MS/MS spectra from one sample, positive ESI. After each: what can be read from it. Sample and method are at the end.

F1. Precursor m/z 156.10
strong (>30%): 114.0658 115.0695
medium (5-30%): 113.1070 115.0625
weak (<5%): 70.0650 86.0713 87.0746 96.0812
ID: Fragments with one fitting formula: 114.0658 C4H8N3O+. Observed at 533 s.

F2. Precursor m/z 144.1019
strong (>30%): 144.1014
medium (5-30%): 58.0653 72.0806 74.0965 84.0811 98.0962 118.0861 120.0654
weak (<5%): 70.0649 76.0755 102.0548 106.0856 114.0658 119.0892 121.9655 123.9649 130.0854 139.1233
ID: Fragments with one fitting formula: 118.0861 C5H12NO2+, 114.0658 C4H8N3O+, 102.0548 C4H8NO2+, 98.0962 C6H12N+, 84.0811 C5H10N+, 76.0755 C3H10NO+, 74.0965 C4H12N+, 72.0806 C4H10N+, 70.0649 C4H8N+, 58.0653 C3H8N+. Observed at 591 s.

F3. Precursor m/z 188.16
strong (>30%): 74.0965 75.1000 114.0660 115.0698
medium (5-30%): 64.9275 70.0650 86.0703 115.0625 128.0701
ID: No annotation. Observed at 537 s.

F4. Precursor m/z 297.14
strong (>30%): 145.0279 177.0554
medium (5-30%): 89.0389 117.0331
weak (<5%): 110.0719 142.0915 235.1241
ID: Fragments with one fitting formula: 89.0389 C7H5+. Observed at 439 s.

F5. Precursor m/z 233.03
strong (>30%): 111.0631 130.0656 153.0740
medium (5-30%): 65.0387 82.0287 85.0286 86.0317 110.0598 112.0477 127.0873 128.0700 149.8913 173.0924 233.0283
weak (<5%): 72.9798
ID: Fragments with one fitting formula: 128.0700 C6H10NO2+, 110.0598 C6H8NO+, 85.0286 C4H5O2+, 82.0287 C4H4NO+. Observed at 434 s.

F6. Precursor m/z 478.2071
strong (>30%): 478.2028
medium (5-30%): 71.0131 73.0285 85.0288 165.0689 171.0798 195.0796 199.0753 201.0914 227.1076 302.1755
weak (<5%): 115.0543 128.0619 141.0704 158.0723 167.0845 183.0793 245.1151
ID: Fragments with one fitting formula: 115.0543 C9H7+, 85.0288 C4H5O2+, 73.0285 C3H5O2+, 71.0131 C3H3O2+. Observed at 450 s.

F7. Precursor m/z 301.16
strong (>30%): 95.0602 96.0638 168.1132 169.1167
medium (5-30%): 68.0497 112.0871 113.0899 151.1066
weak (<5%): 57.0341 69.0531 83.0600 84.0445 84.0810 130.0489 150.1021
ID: Fragments with one fitting formula: 168.1132 C8H14N3O+, 112.0871 C5H10N3+, 95.0602 C5H7N2+, 68.0497 C4H6N+. Observed at 436 s.

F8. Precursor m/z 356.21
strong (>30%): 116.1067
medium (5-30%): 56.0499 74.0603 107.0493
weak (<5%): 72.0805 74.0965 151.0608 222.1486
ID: Fragments with one fitting formula: 116.1067 C6H14NO+, 107.0493 C7H7O+, 74.0603 C3H8NO+, 56.0499 C3H6N+. Observed at 487 s.

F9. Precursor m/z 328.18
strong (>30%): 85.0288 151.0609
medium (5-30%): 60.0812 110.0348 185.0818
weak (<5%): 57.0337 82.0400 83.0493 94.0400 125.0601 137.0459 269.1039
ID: Fragments with one fitting formula: 151.0609 C6H7N4O+, 110.0348 C4H4N3O+, 85.0288 C4H5O2+, 60.0812 C3H10N+. Observed at 466 s.

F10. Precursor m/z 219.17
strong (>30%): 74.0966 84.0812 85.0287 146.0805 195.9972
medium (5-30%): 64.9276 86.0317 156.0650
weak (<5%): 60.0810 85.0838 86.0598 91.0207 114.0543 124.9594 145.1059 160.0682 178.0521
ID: Fragments with one fitting formula: 84.0812 C5H10N+, 74.0966 C4H12N+. Observed at 520 s.

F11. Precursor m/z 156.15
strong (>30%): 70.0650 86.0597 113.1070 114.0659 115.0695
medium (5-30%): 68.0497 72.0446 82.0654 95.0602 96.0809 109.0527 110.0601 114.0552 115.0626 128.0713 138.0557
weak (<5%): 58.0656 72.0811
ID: Fragments with one fitting formula: 113.1070 C6H13N2+, 96.0809 C6H10N+, 82.0654 C5H8N+, 70.0650 C4H8N+, 68.0497 C4H6N+. Observed at 521 s.

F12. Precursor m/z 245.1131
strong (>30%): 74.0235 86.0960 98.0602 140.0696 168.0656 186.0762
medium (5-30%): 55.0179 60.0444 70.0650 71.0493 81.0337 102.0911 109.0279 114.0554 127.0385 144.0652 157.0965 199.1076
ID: Fragments with one fitting formula: 168.0656 C8H10NO3+, 144.0652 C6H10NO3+, 127.0385 C6H7O3+, 109.0279 C6H5O2+, 102.0911 C5H12NO+, 98.0602 C5H8NO+, 86.0960 C5H12N+, 81.0337 C5H5O+, 74.0235 C2H4NO2+, 71.0493 C4H7O+, 70.0650 C4H8N+, 60.0444 C2H6NO+, 55.0179 C3H3O+. Observed at 489 s.

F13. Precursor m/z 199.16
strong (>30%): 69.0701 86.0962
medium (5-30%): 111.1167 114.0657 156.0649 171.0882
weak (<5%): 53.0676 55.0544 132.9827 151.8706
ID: Unknown. Observed at 535 s.

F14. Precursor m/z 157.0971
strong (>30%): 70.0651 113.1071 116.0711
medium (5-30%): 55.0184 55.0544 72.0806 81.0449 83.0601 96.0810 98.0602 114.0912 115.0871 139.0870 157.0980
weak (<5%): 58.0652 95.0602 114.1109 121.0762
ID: Fragments with one fitting formula: 139.0870 C7H11N2O+, 114.0912 C6H12NO+, 113.1071 C6H13N2+, 98.0602 C5H8NO+, 96.0810 C6H10N+, 83.0601 C4H7N2+, 81.0449 C4H5N2+, 72.0806 C4H10N+, 70.0651 C4H8N+, 55.0544 C4H7+. Observed at 493 s.

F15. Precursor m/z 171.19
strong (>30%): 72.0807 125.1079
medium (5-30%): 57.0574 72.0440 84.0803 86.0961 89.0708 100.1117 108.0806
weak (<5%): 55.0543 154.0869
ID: Not annotated. Observed at 607 s.

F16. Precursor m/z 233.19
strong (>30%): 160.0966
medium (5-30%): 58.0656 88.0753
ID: Unknown. Observed at 634 s.

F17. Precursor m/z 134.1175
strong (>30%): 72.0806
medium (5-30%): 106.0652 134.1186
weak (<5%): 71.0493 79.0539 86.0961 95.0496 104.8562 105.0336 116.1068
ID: Fragments with one fitting formula: 72.0806 C4H10N+. Observed at 503 s.

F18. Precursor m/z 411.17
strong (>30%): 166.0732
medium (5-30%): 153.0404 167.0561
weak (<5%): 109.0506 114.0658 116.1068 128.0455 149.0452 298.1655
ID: Fragments with one fitting formula: 167.0561 C6H7N4O2+. Observed at 542 s.

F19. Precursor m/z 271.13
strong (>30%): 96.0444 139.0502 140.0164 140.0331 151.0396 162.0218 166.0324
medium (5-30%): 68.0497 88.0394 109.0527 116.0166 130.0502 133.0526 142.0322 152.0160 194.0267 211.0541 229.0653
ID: Fragments with one fitting formula: 139.0502 C6H7N2O2+, 130.0502 C5H8NO3+, 96.0444 C5H6NO+, 88.0394 C3H6NO2+, 68.0497 C4H6N+. Observed at 504 s.

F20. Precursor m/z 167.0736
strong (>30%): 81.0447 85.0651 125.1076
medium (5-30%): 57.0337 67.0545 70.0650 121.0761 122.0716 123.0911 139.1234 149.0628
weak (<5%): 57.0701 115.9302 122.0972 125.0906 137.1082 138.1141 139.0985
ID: No annotation. Observed at 434 s.

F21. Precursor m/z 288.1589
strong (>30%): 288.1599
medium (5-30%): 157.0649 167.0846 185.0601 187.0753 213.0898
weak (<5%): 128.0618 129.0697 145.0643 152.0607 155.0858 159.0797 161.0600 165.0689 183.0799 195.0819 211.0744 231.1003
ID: Fragments with one fitting formula: 155.0858 C12H11+, 145.0643 C10H9O+, 129.0697 C10H9+. Observed at 580 s.

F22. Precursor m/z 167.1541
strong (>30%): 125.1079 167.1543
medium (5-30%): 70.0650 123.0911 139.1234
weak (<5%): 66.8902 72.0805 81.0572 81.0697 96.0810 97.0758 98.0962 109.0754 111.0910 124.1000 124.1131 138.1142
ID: Fragments with one fitting formula: 98.0962 C6H12N+, 97.0758 C5H9N2+, 96.0810 C6H10N+, 81.0697 C6H9+, 72.0805 C4H10N+, 70.0650 C4H8N+. Observed at 519 s.

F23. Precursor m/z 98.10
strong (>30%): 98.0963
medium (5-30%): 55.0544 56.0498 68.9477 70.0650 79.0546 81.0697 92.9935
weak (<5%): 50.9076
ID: No annotation. Observed at 633 s.

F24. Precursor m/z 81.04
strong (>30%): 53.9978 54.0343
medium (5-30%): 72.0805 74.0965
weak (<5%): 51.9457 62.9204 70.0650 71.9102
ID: No annotation. Observed at 501 s.

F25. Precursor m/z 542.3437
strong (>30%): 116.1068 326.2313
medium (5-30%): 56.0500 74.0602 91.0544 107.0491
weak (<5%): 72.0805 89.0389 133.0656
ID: Fragments with one fitting formula: 116.1068 C6H14NO+, 107.0491 C7H7O+, 91.0544 C7H7+, 74.0602 C3H8NO+. Observed at 431 s.

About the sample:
Species: Homo sapiens
MS platform: Q Exactive
Clinical group: resistant hypertension patients
Method: pHILIC, Q Exactive, positive mode MS/MS
Extract: chloroform/methanol/water (1:3:1)
Smoking: ExSmoker
Material: urine
Data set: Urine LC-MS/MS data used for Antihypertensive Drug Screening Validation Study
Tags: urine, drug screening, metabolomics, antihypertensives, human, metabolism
